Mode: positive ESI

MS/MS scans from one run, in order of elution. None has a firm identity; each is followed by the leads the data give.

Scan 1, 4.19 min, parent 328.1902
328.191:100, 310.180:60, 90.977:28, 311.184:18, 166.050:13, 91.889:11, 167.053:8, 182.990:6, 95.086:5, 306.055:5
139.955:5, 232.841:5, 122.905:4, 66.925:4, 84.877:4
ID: Neutral losses: H2O to 310.180. By mass alone: 95.086 C7H11+.

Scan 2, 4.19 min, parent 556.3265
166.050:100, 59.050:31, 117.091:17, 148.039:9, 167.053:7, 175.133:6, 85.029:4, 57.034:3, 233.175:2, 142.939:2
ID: Formula candidates: C32H46NO7+ (score 0.65, explains 71%). If C32H46NO7+: assigned ions: 175.133 C9H19O3+, 166.050 C8H8NO3+, 148.039 C8H6NO2+, 117.091 C6H13O2+, 59.050 C3H7O+.

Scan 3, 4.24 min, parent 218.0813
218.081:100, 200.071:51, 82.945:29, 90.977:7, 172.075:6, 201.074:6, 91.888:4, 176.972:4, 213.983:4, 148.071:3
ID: Tentative composition C12H12NO3+. Estimated probability 0.87.
Candidates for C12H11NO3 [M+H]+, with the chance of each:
  1-hydroxy-1,2,3,7-tetrahydropyrano[3,2-f]quinolin-8-one, O=c1ccc2c3c(ccc2[nH]1)OCCC3O 0.17
  4-hydroxy-7,8-dimethylquinoline-3-carboxylic acid, Cc1ccc2c(O)c(C(=O)O)cnc2c1C 0.10
  Cc1nc2c3c(cc(CO)c2o1)C(=O)CC3 0.05
  Cc1ccc2c(c1)c(=O)c(C(=O)O)cn2C 0.04
  6,8-dimethyl-4-oxo-1H-quinoline-3-carboxylic acid, Cc1cc(C)c2[nH]cc(C(=O)O)c(=O)c2c1 0.03
  none of these 0.61
Fragment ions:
  m/z 218.081 C12H12NO3+ precursor
  m/z 200.071 C12H10NO2+ (loss of H2O)
  m/z 172.075 C11H10NO+ (loss of CH2O2)

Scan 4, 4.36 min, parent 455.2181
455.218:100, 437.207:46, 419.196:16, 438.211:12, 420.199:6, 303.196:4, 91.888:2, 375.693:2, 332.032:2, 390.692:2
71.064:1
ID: Tentative composition C25H31N2O6+. Estimated probability 0.65.
Candidates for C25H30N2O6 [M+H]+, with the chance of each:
  beta-Funaltrexamine, COC(=O)C=CC(=O)NC1CCC2(O)C3Cc4ccc(O)c5c4C2(CCN3CC2CC2)C1O5 0.30
  CC1(C)CCC(O)C23COC(O)(C(O)C12)C12c4nc5cccc(O)c5nc4C(CCC31)C2O 0.05
  CC1(C)CCC(O)C23COC(O)(C(O)C12)C12c4nc5c(O)cccc5nc4C(CCC31)C2O 0.04
  none of these 0.61
Fragment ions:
  m/z 455.218 C25H31N2O6+ precursor
  m/z 437.207 C25H29N2O5+ (loss of H2O)
  m/z 419.196 C25H27N2O4+ (loss of 2 H2O)
  m/z 303.196 C19H27O3+

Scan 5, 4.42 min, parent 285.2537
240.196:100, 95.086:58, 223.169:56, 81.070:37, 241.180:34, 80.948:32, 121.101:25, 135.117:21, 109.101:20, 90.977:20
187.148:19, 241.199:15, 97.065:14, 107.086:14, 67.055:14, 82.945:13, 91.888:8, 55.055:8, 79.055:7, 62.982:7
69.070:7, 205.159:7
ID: Formula candidates: C16H33N2O2+ (score 0.15, explains 57%). Neutral losses: C2H7N to 240.196. By mass alone: 135.117 C10H15+, 121.101 C9H13+, 109.101 C8H13+, 107.086 C8H11+, 97.065 C6H9O+, 95.086 C7H11+, 81.070 C6H9+, 79.055 C6H7+, 69.070 C5H9+, 67.055 C5H7+, 55.055 C4H7+.

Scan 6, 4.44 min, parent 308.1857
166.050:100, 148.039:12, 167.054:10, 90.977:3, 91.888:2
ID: Ion C17H26NO4+, likely [M+H]+ of C17H25NO4; structure open. Estimated probability 0.86.
Fragment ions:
  m/z 166.050 C8H8NO3+
  m/z 148.039 C8H6NO2+

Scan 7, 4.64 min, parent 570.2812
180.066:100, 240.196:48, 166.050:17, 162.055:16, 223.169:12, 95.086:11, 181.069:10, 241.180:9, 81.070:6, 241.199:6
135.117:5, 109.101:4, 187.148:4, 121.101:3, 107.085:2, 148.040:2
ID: Formula candidates: C30H40N3O8+ (score 0.41, explains 94%). By mass alone: 95.086 C7H11+, 81.070 C6H9+.

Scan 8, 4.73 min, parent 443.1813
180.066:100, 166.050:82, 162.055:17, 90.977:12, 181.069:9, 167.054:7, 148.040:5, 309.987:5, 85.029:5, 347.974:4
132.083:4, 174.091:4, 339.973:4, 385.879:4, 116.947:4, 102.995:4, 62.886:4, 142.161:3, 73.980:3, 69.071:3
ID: Tentative composition C23H27N2O7+. Estimated probability 0.58.
Fragment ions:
  m/z 180.066 C9H10NO3+
  m/z 174.091 C11H12NO+
  m/z 166.050 C8H8NO3+
  m/z 162.055 C9H8NO2+
  m/z 148.040 C8H6NO2+
  m/z 85.029 C4H5O2+

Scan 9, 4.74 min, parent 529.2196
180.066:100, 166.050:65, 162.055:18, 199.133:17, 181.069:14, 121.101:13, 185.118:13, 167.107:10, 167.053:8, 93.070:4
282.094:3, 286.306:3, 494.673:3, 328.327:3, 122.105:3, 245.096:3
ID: By mass alone: 167.107 C10H15O2+, 121.101 C9H13+.

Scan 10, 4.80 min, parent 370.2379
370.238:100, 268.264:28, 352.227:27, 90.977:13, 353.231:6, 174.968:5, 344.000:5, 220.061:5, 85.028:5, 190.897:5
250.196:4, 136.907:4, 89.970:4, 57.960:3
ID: Neutral losses: H2O to 352.227. By mass alone: 85.028 C4H5O2+.

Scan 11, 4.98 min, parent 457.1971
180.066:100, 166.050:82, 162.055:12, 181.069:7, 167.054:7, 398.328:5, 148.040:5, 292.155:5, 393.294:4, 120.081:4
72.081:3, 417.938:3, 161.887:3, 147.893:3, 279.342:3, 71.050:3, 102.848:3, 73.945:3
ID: Tentative composition C24H29N2O7+. Estimated probability 0.55.
Fragment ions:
  m/z 292.155 C16H22NO4+
  m/z 180.066 C9H10NO3+
  m/z 166.050 C8H8NO3+
  m/z 162.055 C9H8NO2+
  m/z 148.040 C8H6NO2+

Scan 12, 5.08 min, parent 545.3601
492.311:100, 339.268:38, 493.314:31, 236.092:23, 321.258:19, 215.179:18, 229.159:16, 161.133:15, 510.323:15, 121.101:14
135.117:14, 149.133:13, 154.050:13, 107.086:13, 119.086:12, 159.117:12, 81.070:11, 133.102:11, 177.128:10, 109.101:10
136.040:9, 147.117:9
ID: [M+NH4]+ of C31H45NO6; a weak lead is CC(CCC(=O)Nc1ccc(O)c(C(=O)O)c1)C1CCC2C3C(O)CC4CC(O)CCC4(C)C3CCC12C or something close to it. Class: Steroids and steroid derivatives. Estimated probability 0.51.
Candidates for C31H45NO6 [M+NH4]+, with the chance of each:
  CC(CCC(=O)Nc1ccc(O)c(C(=O)O)c1)C1CCC2C3C(O)CC4CC(O)CCC4(C)C3CCC12C 0.39
  none of these 0.61
Fragment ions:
  m/z 510.323 C31H44NO5+ (loss of H2O + NH3)
  m/z 492.311 C31H42NO4+ (loss of 2 H2O + NH3)
  m/z 339.268 C24H35O+
  m/z 321.258 C24H33+
  m/z 236.092 C12H14NO4+
  m/z 229.159 C16H21O+
  m/z 215.179 C16H23+
  m/z 177.128 C12H17O+
  m/z 161.133 C12H17+
  m/z 159.117 C12H15+
  m/z 154.050 C7H8NO3+
  m/z 149.133 C11H17+
  m/z 147.117 C11H15+
  m/z 136.040 C7H6NO2+
  m/z 135.117 C10H15+
  m/z 133.102 C10H13+
  m/z 121.101 C9H13+
  m/z 119.086 C9H11+
  m/z 109.101 C8H13+
  m/z 107.086 C8H11+
  m/z 81.070 C6H9+

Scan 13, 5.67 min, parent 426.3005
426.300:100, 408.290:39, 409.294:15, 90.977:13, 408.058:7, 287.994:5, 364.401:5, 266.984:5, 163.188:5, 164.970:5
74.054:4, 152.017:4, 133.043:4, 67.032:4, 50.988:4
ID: Composition C27H40NO3+; not identified further.

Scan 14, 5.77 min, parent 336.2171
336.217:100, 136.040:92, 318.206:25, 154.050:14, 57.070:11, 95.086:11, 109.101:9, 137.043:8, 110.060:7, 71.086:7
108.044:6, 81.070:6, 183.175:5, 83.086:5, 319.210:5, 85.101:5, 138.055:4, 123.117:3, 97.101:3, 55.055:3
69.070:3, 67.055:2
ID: [M+H]+ of C19H29NO4; a weak lead is 5-(dodecanoylamino)-2-hydroxybenzoic acid, CCCCCCCCCCCC(=O)Nc1ccc(O)c(C(=O)O)c1 or something close to it. Class: Benzene and substituted derivatives. Estimated probability 0.63.
Candidates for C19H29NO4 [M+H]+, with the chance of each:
  5-(dodecanoylamino)-2-hydroxybenzoic acid, CCCCCCCCCCCC(=O)Nc1ccc(O)c(C(=O)O)c1 0.63
  none of these 0.37
Fragment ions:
  m/z 336.217 C19H30NO4+ precursor
  m/z 318.206 C19H28NO3+ (loss of H2O)
  m/z 183.175 C12H23O+
  m/z 154.050 C7H8NO3+
  m/z 138.055 C7H8NO2+
  m/z 136.040 C7H6NO2+
  m/z 110.060 C6H8NO+
  m/z 109.101 C8H13+
  m/z 108.044 C6H6NO+
  m/z 95.086 C7H11+
  m/z 85.101 C6H13+
  m/z 83.086 C6H11+
  m/z 81.070 C6H9+
  m/z 71.086 C5H11+
  m/z 57.070 C4H9+

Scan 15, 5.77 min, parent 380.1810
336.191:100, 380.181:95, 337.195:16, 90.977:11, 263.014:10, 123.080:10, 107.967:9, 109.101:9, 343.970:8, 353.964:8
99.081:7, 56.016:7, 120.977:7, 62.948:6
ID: Neutral losses: CO2 to 336.191. By mass alone: 123.080 C8H11O+, 109.101 C8H13+, 99.081 C6H11O+.

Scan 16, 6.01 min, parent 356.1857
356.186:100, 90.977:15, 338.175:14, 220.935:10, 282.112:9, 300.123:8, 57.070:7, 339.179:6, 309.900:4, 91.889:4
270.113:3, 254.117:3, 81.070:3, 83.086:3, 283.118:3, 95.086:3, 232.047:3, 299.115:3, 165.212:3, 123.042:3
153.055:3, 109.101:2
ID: Composition C21H26NO4+; not identified further. Estimated probability 0.99.
Fragment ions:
  m/z 356.186 C21H26NO4+ precursor
  m/z 338.175 C21H24NO3+ (loss of H2O)
  m/z 300.123 C17H18NO4+ (loss of C4H8)
  m/z 299.115 C17H17NO4+•
  m/z 282.112 C17H16NO3+ (loss of C4H10O)
  m/z 270.113 C16H16NO3+ (loss of C5H10O)
  m/z 254.117 C16H16NO2+
  m/z 153.055 C8H9O3+
  m/z 109.101 C8H13+
  m/z 95.086 C7H11+
  m/z 83.086 C6H11+
  m/z 81.070 C6H9+
  m/z 57.070 C4H9+

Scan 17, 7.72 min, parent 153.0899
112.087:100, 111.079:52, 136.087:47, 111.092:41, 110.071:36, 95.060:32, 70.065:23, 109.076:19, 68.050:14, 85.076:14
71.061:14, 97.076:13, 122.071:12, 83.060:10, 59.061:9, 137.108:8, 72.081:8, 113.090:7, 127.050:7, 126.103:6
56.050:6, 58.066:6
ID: Neutral losses: C2H2O to 111.079. By mass alone: 136.087 C7H10N3+, 122.071 C6H8N3+, 112.087 C5H10N3+, 111.092 C6H11N2+, 110.071 C5H8N3+, 109.076 C6H9N2+, 97.076 C5H9N2+, 95.060 C5H7N2+, 85.076 C4H9N2+, 83.060 C4H7N2+, 72.081 C4H10N+, 59.061 C2H7N2+, 58.066 C3H8N+. Commonly read as 110.071 (histidine immonium), though other structures fit.
